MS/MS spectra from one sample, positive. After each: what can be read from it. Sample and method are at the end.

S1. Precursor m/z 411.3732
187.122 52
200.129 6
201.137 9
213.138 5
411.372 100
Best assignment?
Peaks explained: 213.138 C14H17N2+, 201.137 C13H17N2+, 187.122 C12H15N2+. Ion formula probably C28H47N2+. It comes off at 12.0 min.
Candidates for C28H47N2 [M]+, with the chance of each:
  1-hexadecyl-3-phenyl-2-propan-2-ylimidazol-1-ium, CCCCCCCCCCCCCCCC[n+]1ccn(-c2ccccc2)c1C(C)C: 0.12
  1-hexadecyl-3-phenyl-2-propylimidazol-1-ium, CCCCCCCCCCCCCCCC[n+]1ccn(-c2ccccc2)c1CCC: 0.06
  not listed: 0.82

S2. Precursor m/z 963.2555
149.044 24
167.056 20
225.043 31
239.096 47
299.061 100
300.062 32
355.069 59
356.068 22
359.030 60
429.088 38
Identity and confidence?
Reads as siloxane background ion. It comes off at 11.9 min.

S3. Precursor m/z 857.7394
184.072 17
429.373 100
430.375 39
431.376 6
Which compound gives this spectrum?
Ion formula probably C58H97O4+. Likely class: Steroids and steroid derivatives. It comes off at 9.9 min.

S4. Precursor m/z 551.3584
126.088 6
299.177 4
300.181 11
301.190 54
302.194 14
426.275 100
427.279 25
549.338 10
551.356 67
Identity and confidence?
Assigned ions: 426.275 C25H36N3O3+, 301.190 C18H25N2O2+, 299.177 C18H23N2O2+. Ion formula probably C32H47N4O4+. It comes off at 5.1 min.

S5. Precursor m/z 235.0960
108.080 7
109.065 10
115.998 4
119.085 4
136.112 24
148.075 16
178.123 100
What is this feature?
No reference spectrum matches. Formula: undetermined. It comes off at 5.4 min.

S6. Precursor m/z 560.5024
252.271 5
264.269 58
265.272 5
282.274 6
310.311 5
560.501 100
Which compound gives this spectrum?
Likely the lipid Cer 34:1;O2 (C34H67NO3, [M+Na]+). Another ion of the same compound would help confirm this. It comes off at 11.3 min.

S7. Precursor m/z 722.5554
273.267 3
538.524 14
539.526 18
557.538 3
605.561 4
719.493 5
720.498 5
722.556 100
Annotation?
Composition C40H77NNaO8+; not identified further. Another ion of the same compound would help confirm this. It comes off at 10.4 min.

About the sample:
Species: Homo sapiens
Acquired on: maXis
Study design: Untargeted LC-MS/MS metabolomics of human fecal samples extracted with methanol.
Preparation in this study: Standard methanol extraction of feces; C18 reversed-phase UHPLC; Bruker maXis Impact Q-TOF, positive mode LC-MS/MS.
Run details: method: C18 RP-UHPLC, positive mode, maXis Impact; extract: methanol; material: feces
Project: DDW fecal samples
